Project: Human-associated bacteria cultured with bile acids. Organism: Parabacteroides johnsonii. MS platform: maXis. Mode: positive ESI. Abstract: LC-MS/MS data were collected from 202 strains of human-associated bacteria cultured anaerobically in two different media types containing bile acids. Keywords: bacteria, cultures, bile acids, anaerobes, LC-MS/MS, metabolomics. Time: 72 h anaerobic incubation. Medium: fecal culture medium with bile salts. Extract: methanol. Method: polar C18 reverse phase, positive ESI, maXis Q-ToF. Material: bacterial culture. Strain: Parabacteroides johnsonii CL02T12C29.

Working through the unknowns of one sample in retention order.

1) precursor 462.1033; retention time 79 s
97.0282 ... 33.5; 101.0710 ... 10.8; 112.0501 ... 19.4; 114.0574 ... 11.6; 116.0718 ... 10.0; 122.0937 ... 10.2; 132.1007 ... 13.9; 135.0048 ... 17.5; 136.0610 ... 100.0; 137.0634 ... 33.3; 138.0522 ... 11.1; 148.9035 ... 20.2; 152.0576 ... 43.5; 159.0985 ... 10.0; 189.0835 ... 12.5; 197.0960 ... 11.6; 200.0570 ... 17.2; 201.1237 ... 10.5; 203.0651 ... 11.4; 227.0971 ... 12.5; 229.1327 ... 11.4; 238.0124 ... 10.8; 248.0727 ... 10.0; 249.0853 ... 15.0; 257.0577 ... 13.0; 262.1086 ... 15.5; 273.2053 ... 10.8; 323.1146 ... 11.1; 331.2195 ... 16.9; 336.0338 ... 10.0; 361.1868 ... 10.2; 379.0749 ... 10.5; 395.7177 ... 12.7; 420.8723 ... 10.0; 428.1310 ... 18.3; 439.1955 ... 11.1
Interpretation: Fragments with one fitting formula: 112.0501 C4H6N3O+, 101.0710 C4H9N2O+. No confident formula. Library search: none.

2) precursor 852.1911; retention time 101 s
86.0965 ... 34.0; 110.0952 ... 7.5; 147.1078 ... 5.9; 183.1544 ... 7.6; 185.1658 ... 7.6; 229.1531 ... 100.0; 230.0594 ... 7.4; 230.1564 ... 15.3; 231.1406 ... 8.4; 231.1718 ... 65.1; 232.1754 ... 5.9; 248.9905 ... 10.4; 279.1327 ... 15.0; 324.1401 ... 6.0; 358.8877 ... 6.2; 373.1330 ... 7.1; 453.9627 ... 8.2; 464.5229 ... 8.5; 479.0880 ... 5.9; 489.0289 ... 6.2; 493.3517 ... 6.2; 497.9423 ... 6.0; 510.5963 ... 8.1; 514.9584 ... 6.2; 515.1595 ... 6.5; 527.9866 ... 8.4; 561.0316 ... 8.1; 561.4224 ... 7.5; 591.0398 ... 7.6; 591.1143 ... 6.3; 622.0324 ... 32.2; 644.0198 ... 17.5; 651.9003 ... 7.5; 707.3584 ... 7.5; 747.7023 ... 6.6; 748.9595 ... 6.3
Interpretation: Fragments with one fitting formula: 86.0965 C5H12N+. Commonly read as 86.0965 (leucine or isoleucine immonium), though other structures fit. No confident formula. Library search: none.

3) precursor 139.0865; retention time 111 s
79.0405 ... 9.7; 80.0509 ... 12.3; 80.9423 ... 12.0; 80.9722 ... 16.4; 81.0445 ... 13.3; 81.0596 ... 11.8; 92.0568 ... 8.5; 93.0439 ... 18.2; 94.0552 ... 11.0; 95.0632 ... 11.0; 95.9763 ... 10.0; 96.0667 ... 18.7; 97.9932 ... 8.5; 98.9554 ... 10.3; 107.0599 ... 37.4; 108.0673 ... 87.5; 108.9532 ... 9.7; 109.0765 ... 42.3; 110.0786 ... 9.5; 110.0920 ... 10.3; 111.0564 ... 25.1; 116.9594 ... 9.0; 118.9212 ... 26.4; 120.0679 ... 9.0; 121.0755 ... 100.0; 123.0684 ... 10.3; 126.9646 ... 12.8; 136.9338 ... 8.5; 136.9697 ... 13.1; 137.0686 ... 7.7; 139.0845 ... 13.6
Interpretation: Precursor loses H2O to 121.0755, C2H4 to 111.0564, CH2O to 109.0765, CH4O to 107.0599. C7H11N2O+; most likely C7H10N2O as [M+H]+. No structure assigned.

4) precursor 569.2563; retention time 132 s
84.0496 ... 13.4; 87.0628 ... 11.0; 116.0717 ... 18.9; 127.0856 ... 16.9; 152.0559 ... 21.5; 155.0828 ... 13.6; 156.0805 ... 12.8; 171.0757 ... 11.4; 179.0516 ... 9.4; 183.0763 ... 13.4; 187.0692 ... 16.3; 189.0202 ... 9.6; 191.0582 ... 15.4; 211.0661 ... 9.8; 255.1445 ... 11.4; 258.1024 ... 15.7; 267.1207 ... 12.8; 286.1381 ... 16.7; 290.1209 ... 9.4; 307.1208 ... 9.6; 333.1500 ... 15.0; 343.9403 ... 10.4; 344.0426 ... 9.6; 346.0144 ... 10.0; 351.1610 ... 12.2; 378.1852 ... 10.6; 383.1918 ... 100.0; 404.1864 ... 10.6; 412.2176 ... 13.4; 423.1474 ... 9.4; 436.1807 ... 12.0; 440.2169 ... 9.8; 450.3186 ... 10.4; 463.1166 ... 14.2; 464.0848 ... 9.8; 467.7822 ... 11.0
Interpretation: Tentative composition C24H37N6O10+. Another ion of the same compound would help confirm this.

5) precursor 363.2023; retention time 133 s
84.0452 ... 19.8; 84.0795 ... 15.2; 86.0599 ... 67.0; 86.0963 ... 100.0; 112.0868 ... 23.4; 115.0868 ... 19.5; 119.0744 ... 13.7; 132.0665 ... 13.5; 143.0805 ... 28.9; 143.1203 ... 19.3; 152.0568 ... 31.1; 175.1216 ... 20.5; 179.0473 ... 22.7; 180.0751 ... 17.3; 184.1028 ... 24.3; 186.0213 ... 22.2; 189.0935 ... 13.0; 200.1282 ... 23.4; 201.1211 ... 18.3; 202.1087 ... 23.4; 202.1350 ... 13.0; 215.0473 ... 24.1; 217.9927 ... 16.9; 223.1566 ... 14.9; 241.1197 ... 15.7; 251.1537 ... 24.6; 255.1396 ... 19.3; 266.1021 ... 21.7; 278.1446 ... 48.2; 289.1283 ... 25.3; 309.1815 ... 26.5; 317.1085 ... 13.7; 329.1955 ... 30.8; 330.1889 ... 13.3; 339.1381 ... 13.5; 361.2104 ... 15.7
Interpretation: Fragments with one fitting formula: 112.0868 C5H10N3+, 86.0963 C5H12N+, 86.0599 C4H8NO+. Commonly read as 86.0963 (leucine or isoleucine immonium), though other structures fit. No confident formula. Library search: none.

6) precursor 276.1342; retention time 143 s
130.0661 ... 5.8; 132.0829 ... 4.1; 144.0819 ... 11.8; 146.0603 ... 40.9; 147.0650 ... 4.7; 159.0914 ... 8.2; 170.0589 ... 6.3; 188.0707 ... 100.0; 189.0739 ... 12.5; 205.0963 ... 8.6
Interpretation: Tentative composition C14H18N3O3+. This spectrum alone may not be enough to confirm it.
Chance of each structure for C14H17N3O3 [M+H]+: Alanyl-tryptophan, CC(N)C(=O)NC(Cc1c[nH]c2ccccc12)C(=O)O (26%) | something else (74%)

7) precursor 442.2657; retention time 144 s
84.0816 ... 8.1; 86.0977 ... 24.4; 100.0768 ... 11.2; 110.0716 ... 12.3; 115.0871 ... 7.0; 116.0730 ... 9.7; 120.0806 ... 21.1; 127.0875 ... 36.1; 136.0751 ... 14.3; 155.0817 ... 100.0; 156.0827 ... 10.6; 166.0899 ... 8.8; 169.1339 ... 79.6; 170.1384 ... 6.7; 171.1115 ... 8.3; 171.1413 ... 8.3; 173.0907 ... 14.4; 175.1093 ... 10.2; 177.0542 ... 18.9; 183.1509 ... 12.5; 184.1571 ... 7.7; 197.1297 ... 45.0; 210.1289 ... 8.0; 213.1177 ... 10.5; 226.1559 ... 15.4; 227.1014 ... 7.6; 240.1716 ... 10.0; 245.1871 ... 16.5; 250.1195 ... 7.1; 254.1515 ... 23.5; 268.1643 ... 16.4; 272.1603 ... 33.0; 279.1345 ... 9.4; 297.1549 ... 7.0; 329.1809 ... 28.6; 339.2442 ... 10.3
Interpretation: Fragment formulas: 169.1339 C9H17N2O+, 155.0817 C7H11N2O2+. C20H36N5O6+; most likely C20H35N5O6 as [M+H]+. No structure assigned. Likely class: Polypeptides.

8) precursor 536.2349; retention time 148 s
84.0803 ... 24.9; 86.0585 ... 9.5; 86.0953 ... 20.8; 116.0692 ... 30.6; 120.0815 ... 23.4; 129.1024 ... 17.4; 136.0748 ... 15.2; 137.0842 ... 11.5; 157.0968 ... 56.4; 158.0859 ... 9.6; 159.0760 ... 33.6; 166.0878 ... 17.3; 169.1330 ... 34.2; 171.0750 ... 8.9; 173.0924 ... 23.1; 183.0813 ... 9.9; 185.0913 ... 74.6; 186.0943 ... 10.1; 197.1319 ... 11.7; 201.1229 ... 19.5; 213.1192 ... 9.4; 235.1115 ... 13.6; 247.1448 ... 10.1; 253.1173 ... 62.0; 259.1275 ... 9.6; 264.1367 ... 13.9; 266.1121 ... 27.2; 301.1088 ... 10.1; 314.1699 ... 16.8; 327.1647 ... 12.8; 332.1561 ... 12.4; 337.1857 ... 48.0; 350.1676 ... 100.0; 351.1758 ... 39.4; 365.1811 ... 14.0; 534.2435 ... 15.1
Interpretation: Fragments with one fitting formula: 173.0924 C7H13N2O3+, 120.0815 C8H10N+, 84.0803 C5H10N+. Commonly read as 120.0815 (phenylalanine immonium), 84.0803 (lysine or pipecolate immonium), though other structures fit. No confident formula. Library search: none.

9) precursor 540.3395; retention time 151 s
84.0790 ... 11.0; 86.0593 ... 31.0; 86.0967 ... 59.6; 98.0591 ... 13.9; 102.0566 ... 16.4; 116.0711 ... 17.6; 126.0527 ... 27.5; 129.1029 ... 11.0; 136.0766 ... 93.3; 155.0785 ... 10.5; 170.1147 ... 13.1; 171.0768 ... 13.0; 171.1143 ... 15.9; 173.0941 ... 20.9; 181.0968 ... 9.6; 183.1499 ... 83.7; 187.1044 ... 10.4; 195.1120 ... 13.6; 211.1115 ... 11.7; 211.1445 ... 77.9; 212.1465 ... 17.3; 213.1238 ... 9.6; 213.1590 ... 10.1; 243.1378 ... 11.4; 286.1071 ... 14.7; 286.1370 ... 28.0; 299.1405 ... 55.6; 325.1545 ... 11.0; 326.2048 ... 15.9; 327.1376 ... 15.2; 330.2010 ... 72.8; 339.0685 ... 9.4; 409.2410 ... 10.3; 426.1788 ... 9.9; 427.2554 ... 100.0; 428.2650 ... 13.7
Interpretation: Tentative composition C26H46N5O7+.
Chance of each structure for C26H45N5O7 [M+H]+: CCC(C)C(N)C(=O)N1CCCC1C(=O)N1CCCC1C(=O)NC(C(=O)NC(C(=O)O)C(C)O)C(C)CC (in silico) (9%) | CCC(C)C(N)C(=O)N1CCCC1C(=O)N1CCCC1C(=O)NC(CC(C)C)C(=O)NC(C(=O)O)C(C)O (6%) | something else (85%)

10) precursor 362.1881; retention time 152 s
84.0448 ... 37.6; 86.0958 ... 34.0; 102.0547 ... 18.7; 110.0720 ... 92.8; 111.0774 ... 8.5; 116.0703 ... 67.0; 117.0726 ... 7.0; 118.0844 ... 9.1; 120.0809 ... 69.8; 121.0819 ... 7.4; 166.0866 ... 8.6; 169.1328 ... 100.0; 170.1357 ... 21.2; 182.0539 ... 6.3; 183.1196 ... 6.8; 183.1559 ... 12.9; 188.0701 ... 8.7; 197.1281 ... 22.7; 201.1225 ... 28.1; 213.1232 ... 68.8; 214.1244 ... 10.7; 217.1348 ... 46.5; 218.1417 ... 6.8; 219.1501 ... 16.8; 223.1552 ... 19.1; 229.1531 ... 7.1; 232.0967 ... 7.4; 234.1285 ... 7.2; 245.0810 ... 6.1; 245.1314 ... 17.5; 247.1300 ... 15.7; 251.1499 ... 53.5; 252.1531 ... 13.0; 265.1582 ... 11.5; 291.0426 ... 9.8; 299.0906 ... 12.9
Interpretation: Fragments with one fitting formula: 120.0809 C8H10N+, 116.0703 C5H10NO2+, 84.0448 C4H6NO+. Commonly read as 120.0809 (phenylalanine immonium), 84.0448 (glutamate or glutamine fragment), though other structures fit. No confident formula. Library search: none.

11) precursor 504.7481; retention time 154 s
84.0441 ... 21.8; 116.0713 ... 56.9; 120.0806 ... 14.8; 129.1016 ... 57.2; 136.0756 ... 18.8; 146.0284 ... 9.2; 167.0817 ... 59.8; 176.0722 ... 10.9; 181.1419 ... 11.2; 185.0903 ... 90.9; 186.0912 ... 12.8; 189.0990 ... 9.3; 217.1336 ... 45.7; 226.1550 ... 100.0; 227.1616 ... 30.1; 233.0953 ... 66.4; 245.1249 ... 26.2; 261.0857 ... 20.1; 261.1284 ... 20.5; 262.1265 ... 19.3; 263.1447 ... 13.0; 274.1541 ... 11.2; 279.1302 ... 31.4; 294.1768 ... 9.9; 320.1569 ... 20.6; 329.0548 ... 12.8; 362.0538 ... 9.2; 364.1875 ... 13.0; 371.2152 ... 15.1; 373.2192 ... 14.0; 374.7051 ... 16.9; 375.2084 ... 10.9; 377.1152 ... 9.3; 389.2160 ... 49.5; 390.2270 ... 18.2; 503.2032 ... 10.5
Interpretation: Fragments with one fitting formula: 167.0817 C8H11N2O2+, 116.0713 C5H10NO2+, 84.0441 C4H6NO+. Commonly read as 84.0441 (glutamate or glutamine fragment), though other structures fit. No confident formula. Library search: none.

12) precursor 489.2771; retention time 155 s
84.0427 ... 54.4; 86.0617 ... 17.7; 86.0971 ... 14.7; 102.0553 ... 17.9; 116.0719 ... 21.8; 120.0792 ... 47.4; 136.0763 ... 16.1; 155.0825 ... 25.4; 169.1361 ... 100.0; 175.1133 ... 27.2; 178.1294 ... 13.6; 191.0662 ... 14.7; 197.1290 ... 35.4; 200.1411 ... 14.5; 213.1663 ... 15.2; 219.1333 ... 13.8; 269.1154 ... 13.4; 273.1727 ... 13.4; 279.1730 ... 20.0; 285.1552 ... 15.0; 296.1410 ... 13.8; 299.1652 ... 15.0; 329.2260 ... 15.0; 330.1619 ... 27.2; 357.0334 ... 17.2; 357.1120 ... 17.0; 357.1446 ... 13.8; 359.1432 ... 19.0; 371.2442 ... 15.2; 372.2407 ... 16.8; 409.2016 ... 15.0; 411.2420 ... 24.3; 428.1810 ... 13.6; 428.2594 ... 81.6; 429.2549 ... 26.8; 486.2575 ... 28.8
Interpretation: Fragments with one fitting formula: 136.0763 C8H10NO+, 102.0553 C4H8NO2+, 86.0971 C5H12N+. Commonly read as 136.0763 (tyrosine immonium), though other structures fit. No confident formula. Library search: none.

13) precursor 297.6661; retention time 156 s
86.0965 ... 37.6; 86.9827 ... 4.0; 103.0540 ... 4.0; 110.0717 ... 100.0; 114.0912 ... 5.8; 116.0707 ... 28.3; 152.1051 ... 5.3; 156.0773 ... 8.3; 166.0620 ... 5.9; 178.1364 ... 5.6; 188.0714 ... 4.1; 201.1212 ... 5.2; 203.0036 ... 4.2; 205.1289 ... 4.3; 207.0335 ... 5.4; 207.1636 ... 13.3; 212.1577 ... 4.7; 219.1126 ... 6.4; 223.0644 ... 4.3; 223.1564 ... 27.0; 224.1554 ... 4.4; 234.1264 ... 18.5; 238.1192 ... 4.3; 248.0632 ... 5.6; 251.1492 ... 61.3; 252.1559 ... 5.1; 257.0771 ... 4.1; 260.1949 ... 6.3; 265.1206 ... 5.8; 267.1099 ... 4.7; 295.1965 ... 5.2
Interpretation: Fragments with one fitting formula: 86.0965 C5H12N+. Commonly read as 86.0965 (leucine or isoleucine immonium), though other structures fit. No confident formula. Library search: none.

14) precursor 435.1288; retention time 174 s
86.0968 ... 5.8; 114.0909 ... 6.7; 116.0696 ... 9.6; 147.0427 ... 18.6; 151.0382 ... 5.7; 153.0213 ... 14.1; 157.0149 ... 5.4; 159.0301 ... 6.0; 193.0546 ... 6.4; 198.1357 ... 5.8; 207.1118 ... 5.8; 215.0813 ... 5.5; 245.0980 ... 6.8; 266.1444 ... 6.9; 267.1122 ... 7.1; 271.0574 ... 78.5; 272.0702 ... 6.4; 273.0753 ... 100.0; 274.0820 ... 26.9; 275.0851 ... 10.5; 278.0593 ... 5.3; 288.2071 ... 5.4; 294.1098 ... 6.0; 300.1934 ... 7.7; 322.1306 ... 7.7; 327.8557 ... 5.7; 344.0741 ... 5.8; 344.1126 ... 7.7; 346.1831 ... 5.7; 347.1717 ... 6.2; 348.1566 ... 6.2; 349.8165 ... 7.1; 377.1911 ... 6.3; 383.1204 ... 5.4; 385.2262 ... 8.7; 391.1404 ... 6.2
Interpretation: Precursor loses C6H10O5 to 273.0753. The ion is C21H23O10+.

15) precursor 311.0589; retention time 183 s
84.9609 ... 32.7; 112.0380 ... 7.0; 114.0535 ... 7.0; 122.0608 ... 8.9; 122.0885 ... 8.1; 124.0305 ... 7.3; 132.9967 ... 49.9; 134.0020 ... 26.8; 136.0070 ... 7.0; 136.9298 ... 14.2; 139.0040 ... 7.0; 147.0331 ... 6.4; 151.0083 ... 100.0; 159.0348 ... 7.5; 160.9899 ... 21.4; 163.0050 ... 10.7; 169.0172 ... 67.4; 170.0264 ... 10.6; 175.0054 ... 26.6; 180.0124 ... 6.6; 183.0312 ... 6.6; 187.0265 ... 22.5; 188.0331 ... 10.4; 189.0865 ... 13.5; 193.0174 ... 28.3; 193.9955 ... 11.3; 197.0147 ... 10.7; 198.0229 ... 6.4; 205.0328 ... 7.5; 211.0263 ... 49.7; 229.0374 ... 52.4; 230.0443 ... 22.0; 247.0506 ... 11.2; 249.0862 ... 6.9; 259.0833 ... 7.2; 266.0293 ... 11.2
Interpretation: Probably not a sample metabolite as such: calcium adduct ion, CaC13H18NO3Cl+.

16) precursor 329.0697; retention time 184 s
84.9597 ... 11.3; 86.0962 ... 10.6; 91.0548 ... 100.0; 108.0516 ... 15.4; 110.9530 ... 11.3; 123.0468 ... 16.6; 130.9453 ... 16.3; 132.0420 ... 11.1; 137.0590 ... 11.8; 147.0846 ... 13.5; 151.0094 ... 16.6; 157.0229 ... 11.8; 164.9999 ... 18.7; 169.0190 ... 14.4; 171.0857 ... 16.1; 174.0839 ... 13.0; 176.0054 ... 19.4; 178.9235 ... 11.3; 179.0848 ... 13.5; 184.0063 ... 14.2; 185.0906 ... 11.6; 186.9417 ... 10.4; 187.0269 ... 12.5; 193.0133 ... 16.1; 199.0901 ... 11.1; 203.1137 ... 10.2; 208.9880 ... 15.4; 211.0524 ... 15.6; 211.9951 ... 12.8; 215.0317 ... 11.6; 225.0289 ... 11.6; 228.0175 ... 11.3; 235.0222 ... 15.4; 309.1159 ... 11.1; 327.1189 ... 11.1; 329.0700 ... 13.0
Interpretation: Fragments with one fitting formula: 91.0548 C7H7+, 86.0962 C5H12N+. Commonly read as 91.0548 (benzyl or tropylium), though other structures fit. No confident formula. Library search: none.
